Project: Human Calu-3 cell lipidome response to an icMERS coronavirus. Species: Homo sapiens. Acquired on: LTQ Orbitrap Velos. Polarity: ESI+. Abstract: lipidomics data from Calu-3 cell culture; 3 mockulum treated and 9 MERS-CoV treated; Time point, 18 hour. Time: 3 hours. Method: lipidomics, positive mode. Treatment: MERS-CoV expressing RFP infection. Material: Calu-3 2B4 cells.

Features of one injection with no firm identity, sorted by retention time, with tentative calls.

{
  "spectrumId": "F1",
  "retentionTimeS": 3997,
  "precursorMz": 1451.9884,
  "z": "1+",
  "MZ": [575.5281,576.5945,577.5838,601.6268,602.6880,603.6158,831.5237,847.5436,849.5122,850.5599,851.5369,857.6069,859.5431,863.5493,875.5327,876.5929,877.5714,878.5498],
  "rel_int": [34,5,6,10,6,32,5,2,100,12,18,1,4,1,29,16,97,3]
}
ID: Ion formula probably C79H146NaO17P2+. A better scan would help confirm this. Much of the strong signal is not assigned to this ion.

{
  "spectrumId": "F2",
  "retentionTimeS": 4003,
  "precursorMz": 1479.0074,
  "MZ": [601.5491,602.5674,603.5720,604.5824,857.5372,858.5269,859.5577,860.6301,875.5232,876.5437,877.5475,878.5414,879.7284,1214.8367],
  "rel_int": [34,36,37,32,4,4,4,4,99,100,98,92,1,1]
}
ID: Ion formula probably C81H148NaO17P2+. The selected precursor is its M+1 isotope peak.

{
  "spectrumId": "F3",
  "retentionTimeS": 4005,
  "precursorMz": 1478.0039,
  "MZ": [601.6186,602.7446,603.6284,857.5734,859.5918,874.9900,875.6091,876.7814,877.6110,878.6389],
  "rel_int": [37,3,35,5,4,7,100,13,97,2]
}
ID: Ion formula probably C81H148NaO17P2+. A better scan would help confirm this. Much of the strong signal is not assigned to this ion.

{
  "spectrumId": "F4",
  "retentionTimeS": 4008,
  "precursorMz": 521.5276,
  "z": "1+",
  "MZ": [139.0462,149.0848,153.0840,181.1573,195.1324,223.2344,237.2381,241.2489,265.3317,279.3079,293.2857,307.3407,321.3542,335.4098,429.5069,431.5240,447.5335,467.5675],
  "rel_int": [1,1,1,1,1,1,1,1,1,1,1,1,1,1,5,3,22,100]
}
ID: Reads as inorganic or metal-containing ion. A better scan would help confirm this.

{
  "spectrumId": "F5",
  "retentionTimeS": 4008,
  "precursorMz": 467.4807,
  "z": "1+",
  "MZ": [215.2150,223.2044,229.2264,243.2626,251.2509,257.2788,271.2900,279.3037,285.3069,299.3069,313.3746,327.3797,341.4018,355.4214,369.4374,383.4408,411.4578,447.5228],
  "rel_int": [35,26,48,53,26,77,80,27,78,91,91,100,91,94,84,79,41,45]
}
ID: Ion formula probably C31H63O2+. A better scan would help confirm this. Much of the strong signal is not assigned to this ion.

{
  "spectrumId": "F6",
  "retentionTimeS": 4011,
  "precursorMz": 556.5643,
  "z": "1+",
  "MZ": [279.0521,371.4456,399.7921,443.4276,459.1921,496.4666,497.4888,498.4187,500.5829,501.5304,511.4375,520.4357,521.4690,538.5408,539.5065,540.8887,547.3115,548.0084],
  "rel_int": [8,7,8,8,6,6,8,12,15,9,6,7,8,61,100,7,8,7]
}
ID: Ion formula probably C35H74NO3+. A better scan would help confirm this.

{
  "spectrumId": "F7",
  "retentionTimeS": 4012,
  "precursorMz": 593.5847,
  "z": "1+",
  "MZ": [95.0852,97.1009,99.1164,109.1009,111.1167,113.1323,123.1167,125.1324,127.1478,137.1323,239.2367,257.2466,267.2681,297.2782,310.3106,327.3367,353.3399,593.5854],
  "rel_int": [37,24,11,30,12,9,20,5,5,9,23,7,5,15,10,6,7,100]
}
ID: Ion formula probably C39H77O3+. A better scan would help confirm this.
Peak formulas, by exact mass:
  593.5854: precursor
  353.3399: C23H45O2+
  297.2782: C19H37O2+
  267.2681: C18H35O+
  257.2466: C16H33O2+
  239.2367: C16H31O+
  137.1323: C10H17+
  127.1478: C9H19+
  125.1324: C9H17+
  123.1167: C9H15+
  113.1323: C8H17+
  111.1167: C8H15+
  109.1009: C8H13+
  99.1164: C7H15+
  97.1009: C7H13+
  95.0852: C7H11+

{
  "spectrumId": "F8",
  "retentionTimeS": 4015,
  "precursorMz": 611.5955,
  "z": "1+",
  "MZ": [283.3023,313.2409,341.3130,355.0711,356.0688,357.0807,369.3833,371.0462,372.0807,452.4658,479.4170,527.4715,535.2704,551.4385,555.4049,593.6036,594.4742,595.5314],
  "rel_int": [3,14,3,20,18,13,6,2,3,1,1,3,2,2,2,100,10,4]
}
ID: The ion is C39H79O4+. A better scan would help confirm this. Much of the strong signal is not assigned to this ion.

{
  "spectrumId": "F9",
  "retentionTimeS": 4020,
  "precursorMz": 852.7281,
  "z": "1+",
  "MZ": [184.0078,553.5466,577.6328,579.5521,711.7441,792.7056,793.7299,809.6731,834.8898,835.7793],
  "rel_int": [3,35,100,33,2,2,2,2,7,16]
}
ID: Ion formula probably C51H98NO8+. A better scan would help confirm this.

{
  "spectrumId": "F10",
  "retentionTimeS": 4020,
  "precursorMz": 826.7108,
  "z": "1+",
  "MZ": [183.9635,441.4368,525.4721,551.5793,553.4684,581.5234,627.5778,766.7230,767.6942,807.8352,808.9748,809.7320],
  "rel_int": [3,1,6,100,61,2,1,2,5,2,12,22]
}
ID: The ion is C49H96NO8+. A better scan would help confirm this.

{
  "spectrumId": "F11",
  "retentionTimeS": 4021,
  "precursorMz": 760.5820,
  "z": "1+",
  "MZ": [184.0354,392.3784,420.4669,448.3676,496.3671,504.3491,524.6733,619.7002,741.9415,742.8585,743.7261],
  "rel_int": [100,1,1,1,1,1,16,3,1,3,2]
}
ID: Ion formula probably C42H83NO8P+. A better scan would help confirm this.
Peak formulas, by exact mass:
  184.0354: C8H8O5+•

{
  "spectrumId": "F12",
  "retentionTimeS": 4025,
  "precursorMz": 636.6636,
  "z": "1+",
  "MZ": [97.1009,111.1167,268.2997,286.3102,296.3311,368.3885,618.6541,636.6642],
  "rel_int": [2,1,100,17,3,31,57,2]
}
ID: Tentatively N-[(2S,3R)-3-hydroxyoctadecan-2-yl]tetracosanamide, CCCCCCCCCCCCCCCCCCCCCCCC(=O)NC(C)C(O)CCCCCCCCCCCCCCC or a related isomer (C42H85NO2, [M+H]+).
Peak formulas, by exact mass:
  636.6642: precursor
  618.6541: C42H84NO+ (loss of H2O)
  368.3885: C24H50NO+
  286.3102: C18H40NO+
  268.2997: C18H38N+
Possible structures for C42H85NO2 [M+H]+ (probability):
  N-[(2S,3R)-3-hydroxyoctadecan-2-yl]tetracosanamide, CCCCCCCCCCCCCCCCCCCCCCCC(=O)NC(C)C(O)CCCCCCCCCCCCCCC (53%)
  N-(1-hydroxyoctadecan-2-yl)tetracosanamide, CCCCCCCCCCCCCCCCCCCCCCCC(=O)NC(CO)CCCCCCCCCCCCCCCC (5%)
  not listed (42%)

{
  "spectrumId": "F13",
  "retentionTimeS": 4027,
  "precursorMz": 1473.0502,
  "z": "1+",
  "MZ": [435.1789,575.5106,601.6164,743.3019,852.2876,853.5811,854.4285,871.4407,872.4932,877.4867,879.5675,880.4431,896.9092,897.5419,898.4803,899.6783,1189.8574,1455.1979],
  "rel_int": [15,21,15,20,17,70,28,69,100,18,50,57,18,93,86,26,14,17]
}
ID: Ion formula probably C81H152NO17P2+. Much of the strong signal is not assigned to this ion.

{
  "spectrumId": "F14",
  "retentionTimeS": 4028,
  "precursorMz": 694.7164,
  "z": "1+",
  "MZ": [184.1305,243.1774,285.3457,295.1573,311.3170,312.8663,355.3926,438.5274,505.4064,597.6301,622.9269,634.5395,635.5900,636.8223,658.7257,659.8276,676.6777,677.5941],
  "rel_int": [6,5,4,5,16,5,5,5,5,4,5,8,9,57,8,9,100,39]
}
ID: Reads as inorganic or metal-containing ion.

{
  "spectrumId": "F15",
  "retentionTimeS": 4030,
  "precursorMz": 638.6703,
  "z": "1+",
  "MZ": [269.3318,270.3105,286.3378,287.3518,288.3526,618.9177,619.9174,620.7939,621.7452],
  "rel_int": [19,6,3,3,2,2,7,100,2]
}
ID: The ion is C42H86NO2+. The selected precursor is its M+2 isotope peak.

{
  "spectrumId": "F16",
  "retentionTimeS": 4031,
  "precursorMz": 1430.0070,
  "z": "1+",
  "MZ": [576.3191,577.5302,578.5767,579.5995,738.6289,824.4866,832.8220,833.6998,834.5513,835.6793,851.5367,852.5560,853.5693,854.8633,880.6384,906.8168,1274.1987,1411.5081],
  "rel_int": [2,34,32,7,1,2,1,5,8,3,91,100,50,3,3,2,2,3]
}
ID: Ion formula probably C79H147O17P2+. Another ion of the same compound would help confirm this. Much of the strong signal is not assigned to this ion.

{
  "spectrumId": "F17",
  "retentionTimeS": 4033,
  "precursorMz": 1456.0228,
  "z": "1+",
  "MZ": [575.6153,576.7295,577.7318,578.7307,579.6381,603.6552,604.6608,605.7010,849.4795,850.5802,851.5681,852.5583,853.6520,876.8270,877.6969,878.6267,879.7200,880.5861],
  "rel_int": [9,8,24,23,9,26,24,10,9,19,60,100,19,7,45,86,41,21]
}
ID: Ion formula probably C81H149O17P2+. Another ion of the same compound would help confirm this. Much of the strong signal is not assigned to this ion.

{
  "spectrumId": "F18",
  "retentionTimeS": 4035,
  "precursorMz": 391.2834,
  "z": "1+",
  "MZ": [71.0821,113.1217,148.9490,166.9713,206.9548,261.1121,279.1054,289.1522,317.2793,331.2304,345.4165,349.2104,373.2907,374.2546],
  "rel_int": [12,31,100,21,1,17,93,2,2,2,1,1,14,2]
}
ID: Ion formula probably C24H39O4+. A better scan would help confirm this. Much of the strong signal is not assigned to this ion.

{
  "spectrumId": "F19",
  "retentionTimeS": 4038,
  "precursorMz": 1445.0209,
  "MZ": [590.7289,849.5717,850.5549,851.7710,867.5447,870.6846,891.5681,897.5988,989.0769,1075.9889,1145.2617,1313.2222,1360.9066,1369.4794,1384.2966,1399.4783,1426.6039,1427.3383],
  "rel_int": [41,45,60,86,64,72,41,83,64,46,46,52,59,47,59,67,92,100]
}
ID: Ion formula probably C77H149NNaO17P2+. Another ion of the same compound would help confirm this. Much of the strong signal is not assigned to this ion.

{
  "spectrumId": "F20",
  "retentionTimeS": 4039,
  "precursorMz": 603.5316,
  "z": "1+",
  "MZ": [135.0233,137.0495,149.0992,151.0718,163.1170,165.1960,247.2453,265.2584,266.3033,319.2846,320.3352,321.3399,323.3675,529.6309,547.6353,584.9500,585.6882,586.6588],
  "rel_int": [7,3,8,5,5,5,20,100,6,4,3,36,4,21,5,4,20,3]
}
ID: The ion is C39H71O4+. A better scan would help confirm this.

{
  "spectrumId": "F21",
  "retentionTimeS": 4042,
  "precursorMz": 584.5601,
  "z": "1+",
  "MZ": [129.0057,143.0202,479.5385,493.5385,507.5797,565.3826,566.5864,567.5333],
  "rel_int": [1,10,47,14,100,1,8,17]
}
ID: Ion formula probably C36H74NO4+. Much of the strong signal is not assigned to this ion.

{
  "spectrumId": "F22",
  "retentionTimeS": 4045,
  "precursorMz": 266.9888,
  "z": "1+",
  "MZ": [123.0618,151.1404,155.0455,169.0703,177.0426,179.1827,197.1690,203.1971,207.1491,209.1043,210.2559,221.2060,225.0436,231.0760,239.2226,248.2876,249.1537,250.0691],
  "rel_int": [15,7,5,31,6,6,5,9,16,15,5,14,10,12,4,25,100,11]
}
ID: Reads as inorganic or metal-containing ion. A better scan would help confirm this.

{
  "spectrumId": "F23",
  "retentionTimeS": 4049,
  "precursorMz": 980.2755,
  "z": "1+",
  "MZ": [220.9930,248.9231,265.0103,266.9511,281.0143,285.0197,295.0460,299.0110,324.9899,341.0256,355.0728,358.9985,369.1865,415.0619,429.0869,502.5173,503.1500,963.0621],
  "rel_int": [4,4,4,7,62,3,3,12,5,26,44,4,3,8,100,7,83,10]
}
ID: Reads as siloxane background ion. A better scan would help confirm this.

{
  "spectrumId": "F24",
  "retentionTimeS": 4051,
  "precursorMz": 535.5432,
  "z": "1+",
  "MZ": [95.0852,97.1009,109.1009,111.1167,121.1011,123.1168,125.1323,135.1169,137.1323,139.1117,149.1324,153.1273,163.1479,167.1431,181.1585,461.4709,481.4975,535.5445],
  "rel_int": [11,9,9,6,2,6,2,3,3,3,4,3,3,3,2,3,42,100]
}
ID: Reads as inorganic or metal-containing ion. A better scan would help confirm this.

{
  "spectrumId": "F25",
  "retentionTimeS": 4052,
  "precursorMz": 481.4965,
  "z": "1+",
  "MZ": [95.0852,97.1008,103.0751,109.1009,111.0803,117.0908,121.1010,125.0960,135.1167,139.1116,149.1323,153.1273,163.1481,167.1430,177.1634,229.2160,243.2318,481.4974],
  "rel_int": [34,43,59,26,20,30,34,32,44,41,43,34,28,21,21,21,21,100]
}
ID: Ion formula probably C32H65O2+. Class: Fatty Acyls.
Peak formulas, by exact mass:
  481.4974: precursor
  243.2318: C15H31O2+
  229.2160: C14H29O2+
  177.1634: C13H21+
  167.1430: C11H19O+
  163.1481: C12H19+
  153.1273: C10H17O+
  149.1323: C11H17+
  139.1116: C9H15O+
  135.1167: C10H15+
  125.0960: C8H13O+
  121.1010: C9H13+
  117.0908: C6H13O2+
  111.0803: C7H11O+
  109.1009: C8H13+
  103.0751: C5H11O2+
  97.1008: C7H13+
  95.0852: C7H11+
